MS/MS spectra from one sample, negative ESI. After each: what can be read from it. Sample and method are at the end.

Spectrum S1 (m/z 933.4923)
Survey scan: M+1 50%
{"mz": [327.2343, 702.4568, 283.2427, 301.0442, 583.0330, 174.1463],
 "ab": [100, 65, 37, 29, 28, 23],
 "assignment": ["C22H31O2-", "", "", "", "", ""]}
Ion formula probably C46H79O15P2-. Confidence 0.61. RT 7.3 min.
Structure candidates for C45H78O13P2 [M+HCOO]-, most likely first: CCC=CCC=CCC=CCC=CCC=CCC=CCCC(=O)OC(COC(=O)CCCCCCCCCCCCCCCC)COP(=O)(O)OCC(O)COP(=O)(O)O (9%); CCC=CCC=CCC=CCC=CCC=CCC=CCCC(=O)OCC(COP(=O)(O)OCC(O)COP(=O)(O)O)OC(=O)CCCCCCCCCCCCCCCC (4%); not listed (87%)

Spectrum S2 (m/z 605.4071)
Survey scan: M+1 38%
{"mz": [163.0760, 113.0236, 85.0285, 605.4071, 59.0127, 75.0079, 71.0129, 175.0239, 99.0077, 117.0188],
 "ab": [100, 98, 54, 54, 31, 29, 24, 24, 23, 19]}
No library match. Formula: undetermined. RT 7.4 min.

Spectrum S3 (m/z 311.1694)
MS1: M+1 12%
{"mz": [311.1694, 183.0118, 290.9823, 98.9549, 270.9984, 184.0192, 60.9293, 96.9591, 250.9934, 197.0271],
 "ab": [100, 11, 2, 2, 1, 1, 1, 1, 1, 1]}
Composition C17H27O3S-; not identified further. RT 7.4 min.

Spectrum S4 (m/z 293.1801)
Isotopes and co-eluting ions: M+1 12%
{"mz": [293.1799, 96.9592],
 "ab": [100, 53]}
Likely formula C14H30O4S ([M-H]-, ion C14H29O4S-). RT 7.4 min.

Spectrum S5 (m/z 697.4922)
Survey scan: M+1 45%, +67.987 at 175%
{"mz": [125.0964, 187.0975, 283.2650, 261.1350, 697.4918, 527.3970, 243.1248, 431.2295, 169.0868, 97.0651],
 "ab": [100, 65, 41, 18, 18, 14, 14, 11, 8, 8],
 "assignment": ["", "C9H15O4-", "C18H35O2-", "C12H21O6-", "C39H69O10- (precursor)", "C30H55O7-", "C12H19O5-", "C21H35O9-", "C9H13O3-", ""]}
Ion formula probably C39H69O10-. Confidence 0.84. RT 7.4 min.

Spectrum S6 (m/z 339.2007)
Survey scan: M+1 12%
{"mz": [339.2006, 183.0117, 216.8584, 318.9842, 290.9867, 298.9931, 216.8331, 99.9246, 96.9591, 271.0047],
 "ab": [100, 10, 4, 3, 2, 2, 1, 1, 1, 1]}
Ion formula probably C19H31O3S-. A better scan would help confirm this. RT 7.4 min.

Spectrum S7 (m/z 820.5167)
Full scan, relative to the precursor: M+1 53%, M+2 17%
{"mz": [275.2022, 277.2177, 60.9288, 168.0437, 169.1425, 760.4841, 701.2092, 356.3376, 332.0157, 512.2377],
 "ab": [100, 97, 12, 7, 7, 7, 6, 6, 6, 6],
 "assignment": ["C18H27O2-", "C18H29O2-", "", "C4H11NO4P-", "", "", "", "", "", ""]}
Likely formula C44H74NO8P ([M+HCOO]-, ion C45H75NO10P-). Confidence 0.82. RT 7.5 min.

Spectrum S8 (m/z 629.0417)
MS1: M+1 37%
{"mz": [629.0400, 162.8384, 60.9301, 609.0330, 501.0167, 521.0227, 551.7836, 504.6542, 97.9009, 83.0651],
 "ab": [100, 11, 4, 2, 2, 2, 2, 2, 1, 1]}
Likely inorganic or metal-containing ion. Confidence 0.80. RT 7.5 min.

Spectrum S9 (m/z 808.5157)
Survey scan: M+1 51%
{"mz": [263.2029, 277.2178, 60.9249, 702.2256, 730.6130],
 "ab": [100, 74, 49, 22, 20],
 "assignment": ["C17H27O2-", "C18H29O2-", "", "", ""]}
Likely formula C43H74NO8P ([M+HCOO]-, ion C44H75NO10P-). Confidence 0.75. RT 7.6 min.

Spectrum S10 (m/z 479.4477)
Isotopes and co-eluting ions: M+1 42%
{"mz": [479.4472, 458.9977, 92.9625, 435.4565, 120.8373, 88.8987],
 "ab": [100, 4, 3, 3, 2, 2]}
Ion formula probably C31H59O3-. A better scan would help confirm this. RT 7.6 min.

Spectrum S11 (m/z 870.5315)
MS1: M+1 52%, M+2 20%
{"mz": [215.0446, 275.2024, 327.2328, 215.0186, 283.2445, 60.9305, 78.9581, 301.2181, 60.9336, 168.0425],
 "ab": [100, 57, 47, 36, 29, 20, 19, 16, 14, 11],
 "assignment": ["C8H9NO6-•", "C18H27O2-", "C15H36O5P-", "", "C21H31-", "", "", "C20H29O2-", "", "C8H8O4-•"]}
Ion formula probably C49H77NO10P-. Confidence 0.51. RT 7.7 min.

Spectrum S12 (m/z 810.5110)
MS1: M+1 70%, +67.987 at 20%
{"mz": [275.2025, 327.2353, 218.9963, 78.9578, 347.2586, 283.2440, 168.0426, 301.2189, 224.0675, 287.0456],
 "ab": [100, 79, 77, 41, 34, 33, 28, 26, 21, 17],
 "assignment": ["C18H27O2-", "C22H31O2-", "", "", "", "C21H31-", "C8H8O4-•", "C20H29O2-", "", ""]}
Ion formula probably C47H73NO8P-. This ion alone may not settle the call. Confidence 0.65. RT 7.7 min.

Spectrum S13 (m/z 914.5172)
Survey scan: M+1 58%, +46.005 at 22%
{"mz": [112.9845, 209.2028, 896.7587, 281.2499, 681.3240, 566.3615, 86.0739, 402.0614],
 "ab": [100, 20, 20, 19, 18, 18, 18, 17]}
Ion formula probably C48H78NNaO12P-. This ion alone may not settle the call. RT 7.8 min.

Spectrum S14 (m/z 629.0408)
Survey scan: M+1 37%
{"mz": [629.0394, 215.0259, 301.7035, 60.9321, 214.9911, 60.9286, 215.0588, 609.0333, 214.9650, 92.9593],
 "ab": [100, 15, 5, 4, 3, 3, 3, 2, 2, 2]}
Likely inorganic or metal-containing ion. A better scan would help confirm this. Confidence 0.78. RT 7.9 min.

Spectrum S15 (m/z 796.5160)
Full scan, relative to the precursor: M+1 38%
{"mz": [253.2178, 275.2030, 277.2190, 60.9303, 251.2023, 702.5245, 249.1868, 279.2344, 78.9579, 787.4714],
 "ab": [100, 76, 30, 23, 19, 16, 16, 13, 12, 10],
 "assignment": ["C16H29O2-", "C18H27O2-", "C18H29O2-", "", "C16H27O2-", "", "C16H25O2-", "C18H31O2-", "", ""]}
Likely formula C42H74NO8P ([M+HCOO]-, ion C43H75NO10P-). Class: Glycerophospholipids. Confidence 0.90. RT 7.9 min.

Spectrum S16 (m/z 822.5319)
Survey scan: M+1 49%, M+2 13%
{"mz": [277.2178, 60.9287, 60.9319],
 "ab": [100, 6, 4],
 "assignment": ["C18H29O2-", "", ""]}
Tentatively the lipid PC 36:6 (C44H76NO8P, [M+HCOO]-). Confidence 0.52. RT 8.0 min.

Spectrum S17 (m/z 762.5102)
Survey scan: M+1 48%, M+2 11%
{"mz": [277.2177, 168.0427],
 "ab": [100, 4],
 "assignment": ["C18H29O2-", ""]}
Likely formula C43H74NO8P ([M-H]-, ion C43H73NO8P-). Class: Glycerophospholipids. Confidence 0.86. RT 8.0 min.
Structure candidates for C43H74NO8P [M-H]-, most likely first: CCC=CCC=CCC=CCCCCCCCC(=O)OCC(COP(=O)(O)OCCN(C)C)OC(=O)CCCCC=CCC=CCC=CCCCCC (11%); not listed (89%)

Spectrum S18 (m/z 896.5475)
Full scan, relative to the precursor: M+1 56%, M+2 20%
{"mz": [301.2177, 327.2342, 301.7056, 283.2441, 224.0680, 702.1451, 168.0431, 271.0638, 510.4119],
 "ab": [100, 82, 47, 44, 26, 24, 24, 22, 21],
 "assignment": ["C20H29O2-", "C22H31O2-", "", "C21H31-", "", "", "C4H11NO4P-", "C11H14NO5P-•", ""]}
Likely the lipid PE 44:11 (C49H76NO8P, [M+CH3COO]-). This ion alone may not settle the call. Confidence 0.80. RT 8.1 min.

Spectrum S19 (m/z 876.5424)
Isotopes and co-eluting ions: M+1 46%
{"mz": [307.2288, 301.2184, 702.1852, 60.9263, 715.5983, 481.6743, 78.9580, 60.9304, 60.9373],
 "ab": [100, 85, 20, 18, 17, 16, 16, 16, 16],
 "assignment": ["C19H31O3-", "C20H29O2-", "", "", "", "", "", "", ""]}
Ion formula probably C48H79NO11P-. Confidence 0.59. RT 8.1 min.

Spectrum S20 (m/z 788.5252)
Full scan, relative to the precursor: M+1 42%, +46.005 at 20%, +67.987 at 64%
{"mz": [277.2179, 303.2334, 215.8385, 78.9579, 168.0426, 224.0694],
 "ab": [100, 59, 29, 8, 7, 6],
 "assignment": ["C18H29O2-", "C20H31O2-", "", "", "", "C7H15NO5P-"]}
Ion formula probably C45H75NO8P-. This ion alone may not settle the call. Confidence 0.77. RT 8.2 min.

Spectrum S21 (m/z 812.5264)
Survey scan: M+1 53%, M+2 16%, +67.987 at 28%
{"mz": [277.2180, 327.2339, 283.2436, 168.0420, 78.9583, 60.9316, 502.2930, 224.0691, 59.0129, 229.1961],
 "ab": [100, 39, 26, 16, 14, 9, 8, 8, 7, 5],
 "assignment": ["C18H29O2-", "C22H31O2-", "C21H31-", "", "", "", "", "", "", ""]}
Likely formula C47H76NO8P ([M-H]-, ion C47H75NO8P-). Confidence 0.97. RT 8.2 min.
Structure candidates for C47H76NO8P [M-H]-, most likely first: CCC=CCC=CCC=CCC=CCC=CCC=CCCC(=O)OC(COC(=O)CCCCCCCC=CCC=CCC=CCC)COP(=O)(O)OCCN(C)C (14%); CCC=CCC=CCC=CCC=CCC=CCC=CCCC(=O)OCC(COP(=O)(O)OCCN(C)C)OC(=O)CCCCCCCC=CCC=CCC=CCC (11%); not listed (75%)

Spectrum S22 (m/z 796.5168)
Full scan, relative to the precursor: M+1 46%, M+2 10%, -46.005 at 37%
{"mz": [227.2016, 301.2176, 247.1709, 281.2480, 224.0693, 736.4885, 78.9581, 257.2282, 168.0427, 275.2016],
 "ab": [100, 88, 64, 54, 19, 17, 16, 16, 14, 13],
 "assignment": ["C14H27O2-", "C20H29O2-", "C16H23O2-", "", "C7H15NO5P-", "", "", "C19H29-", "C8H8O4-•", "C18H27O2-"]}
Ion formula probably C43H75NO10P-. Class: Glycerophospholipids. A better scan would help confirm this. Confidence 0.87. RT 8.3 min.

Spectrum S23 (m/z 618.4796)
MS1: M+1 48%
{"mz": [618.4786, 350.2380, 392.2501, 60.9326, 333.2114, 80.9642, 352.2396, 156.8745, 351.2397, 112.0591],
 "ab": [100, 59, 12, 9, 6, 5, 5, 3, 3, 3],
 "assignment": ["C34H68NO6S- (precursor)", "C17H36NO4S-", "C19H38NO5S-", "", "C17H33O4S-", "", "", "", "", ""]}
Likely formula C34H69NO6S ([M-H]-, ion C34H68NO6S-). Class: Fatty Acyls. Confidence 0.75. RT 8.4 min.
Structure candidates for C34H69NO6S [M-H]-, most likely first: Sulfobacin A, CC(C)CCCCCCCCCCCC(O)CC(=O)NC(CS(=O)(=O)O)C(O)CCCCCCCCCCCC(C)C (49%); not listed (51%)

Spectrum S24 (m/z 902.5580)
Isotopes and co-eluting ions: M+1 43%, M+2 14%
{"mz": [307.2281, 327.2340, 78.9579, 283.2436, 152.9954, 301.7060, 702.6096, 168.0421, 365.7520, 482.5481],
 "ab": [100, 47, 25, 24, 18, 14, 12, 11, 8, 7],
 "assignment": ["C19H31O3-", "C22H31O2-", "", "C21H31-", "", "", "", "", "", ""]}
Likely formula C50H82NO11P ([M-H]-, ion C50H81NO11P-). A better scan would help confirm this. Confidence 0.75. RT 8.5 min.

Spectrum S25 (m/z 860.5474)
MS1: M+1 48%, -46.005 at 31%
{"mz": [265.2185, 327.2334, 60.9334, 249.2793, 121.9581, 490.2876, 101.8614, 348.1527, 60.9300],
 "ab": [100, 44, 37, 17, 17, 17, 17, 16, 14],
 "assignment": ["C17H29O2-", "C22H31O2-", "", "", "", "C28H43O5P-•", "", "", ""]}
Ion formula probably C48H79NO10P-. Confidence 0.73. RT 8.5 min.

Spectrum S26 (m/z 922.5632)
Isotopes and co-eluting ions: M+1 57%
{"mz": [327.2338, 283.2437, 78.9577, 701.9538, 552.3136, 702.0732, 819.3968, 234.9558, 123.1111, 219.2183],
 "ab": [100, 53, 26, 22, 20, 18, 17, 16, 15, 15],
 "assignment": ["C22H31O2-", "C21H31-", "", "", "", "", "", "", "", ""]}
Likely the lipid PC 44:12 (C52H80NO8P, [M+HCOO]-). A better scan would help confirm this. Confidence 0.81. RT 8.5 min.

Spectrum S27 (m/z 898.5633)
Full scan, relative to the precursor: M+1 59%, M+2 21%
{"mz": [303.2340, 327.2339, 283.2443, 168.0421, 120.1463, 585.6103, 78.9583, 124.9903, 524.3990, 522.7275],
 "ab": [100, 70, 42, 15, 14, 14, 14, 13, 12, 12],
 "assignment": ["C20H31O2-", "C22H31O2-", "C21H31-", "", "", "", "", "", "C30H54NO6-", ""]}
Tentatively CCC=CCC=CCC=CCC=CCC=CCCCCCC(=O)OC(COC(=O)CCCC=CCC=CCC=CCC=CCC=CCC)COP(=O)(O)OCCN(C)C or a related isomer (C49H78NO8P, [M+CH3COO]-). This ion alone may not settle the call. Confidence 0.51. RT 8.5 min.

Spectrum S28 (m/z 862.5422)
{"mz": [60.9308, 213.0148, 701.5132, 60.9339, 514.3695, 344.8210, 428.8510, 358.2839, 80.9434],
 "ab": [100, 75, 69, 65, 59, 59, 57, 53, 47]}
Ion formula probably C51H77NO8P-. This ion alone may not settle the call. Much of the strong signal is not assigned to this ion. The spectrum may be mixed. RT 8.5 min.

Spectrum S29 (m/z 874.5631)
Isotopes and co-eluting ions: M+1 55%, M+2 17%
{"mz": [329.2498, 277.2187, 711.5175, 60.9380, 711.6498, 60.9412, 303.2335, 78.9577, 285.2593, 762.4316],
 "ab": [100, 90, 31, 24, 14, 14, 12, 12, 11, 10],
 "assignment": ["C22H33O2-", "C18H29O2-", "", "", "", "", "C20H31O2-", "", "C21H33-", ""]}
Likely formula C48H80NO8P ([M+HCOO]-, ion C49H81NO10P-). Class: Glycerophospholipids. Confidence 0.81. RT 8.6 min.

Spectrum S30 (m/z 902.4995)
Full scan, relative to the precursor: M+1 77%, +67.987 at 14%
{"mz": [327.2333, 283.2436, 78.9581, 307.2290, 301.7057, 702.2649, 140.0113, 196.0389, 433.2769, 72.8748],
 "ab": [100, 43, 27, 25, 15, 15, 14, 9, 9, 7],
 "assignment": ["", "C21H31-", "", "C19H31O3-", "", "", "C6H4O4-•", "", "C29H37O3-", ""]}
Tentatively the lipid PE 44:12 (C49H74NO8P, [M-H+HCOONa]-). This ion alone may not settle the call. Confidence 0.61. RT 8.6 min.

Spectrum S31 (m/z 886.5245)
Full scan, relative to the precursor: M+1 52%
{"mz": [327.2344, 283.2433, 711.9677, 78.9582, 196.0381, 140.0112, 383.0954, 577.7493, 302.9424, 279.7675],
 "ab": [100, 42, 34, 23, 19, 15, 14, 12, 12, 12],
 "assignment": ["C22H31O2-", "C21H31-", "", "", "C5H11NO5P-", "C6H4O4-•", "C24H15O5-", "", "", ""]}
Likely the lipid PE 42:10;O (C47H74NO9P, [M+CH3COO]-). Confidence 0.71. RT 8.6 min.

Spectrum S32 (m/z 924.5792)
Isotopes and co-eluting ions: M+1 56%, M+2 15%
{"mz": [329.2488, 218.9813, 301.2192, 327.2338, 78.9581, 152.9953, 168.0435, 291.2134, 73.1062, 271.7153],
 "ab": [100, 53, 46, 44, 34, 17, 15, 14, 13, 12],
 "assignment": ["C22H33O2-", "", "C20H29O2-", "C22H31O2-", "", "", "C4H11NO4P-", "C22H27-", "", ""]}
Likely the lipid PC 44:11 (C52H82NO8P, [M+HCOO]-). A better scan would help confirm this. Confidence 0.75. RT 8.7 min.

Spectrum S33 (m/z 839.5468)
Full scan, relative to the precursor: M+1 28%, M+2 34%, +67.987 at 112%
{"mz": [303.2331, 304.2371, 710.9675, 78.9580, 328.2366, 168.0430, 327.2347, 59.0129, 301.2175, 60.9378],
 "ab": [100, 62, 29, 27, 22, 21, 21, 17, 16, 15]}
Composition C49H77NO8P-; not identified further. The selected precursor is its M+1 isotope peak. RT 8.7 min.

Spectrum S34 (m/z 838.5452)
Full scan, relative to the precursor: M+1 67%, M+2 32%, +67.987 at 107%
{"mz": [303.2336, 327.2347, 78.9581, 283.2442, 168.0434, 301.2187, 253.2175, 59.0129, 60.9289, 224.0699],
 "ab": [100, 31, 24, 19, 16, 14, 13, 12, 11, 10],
 "assignment": ["C20H31O2-", "C22H31O2-", "", "C21H31-", "C4H11NO4P-", "C20H29O2-", "C16H29O2-", "", "", "C7H15NO5P-"]}
Likely formula C49H78NO8P ([M-H]-, ion C49H77NO8P-). Confidence 0.93. RT 8.7 min.
Structure candidates for C49H78NO8P [M-H]-, most likely first: CCC=CCC=CCC=CCC=CCC=CCC=CCCC(=O)OC(COC(=O)CCCCCCC=CCC=CCC=CCC=CCC)COP(=O)(O)OCCN(C)C (20%); CCC=CCC=CCC=CCC=CCC=CCC=CCCC(=O)OCC(COP(=O)(O)OCCN(C)C)OC(=O)CCCCCCC=CCC=CCC=CCC=CCC (18%); not listed (62%)

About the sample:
Species: Danio rerio
MS platform: Thermo Q Exactive HF-X Orbitrap
Time: 4 weeks
Material: muscle
Method: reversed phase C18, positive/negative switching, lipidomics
Genotype: tango2 mutant
Run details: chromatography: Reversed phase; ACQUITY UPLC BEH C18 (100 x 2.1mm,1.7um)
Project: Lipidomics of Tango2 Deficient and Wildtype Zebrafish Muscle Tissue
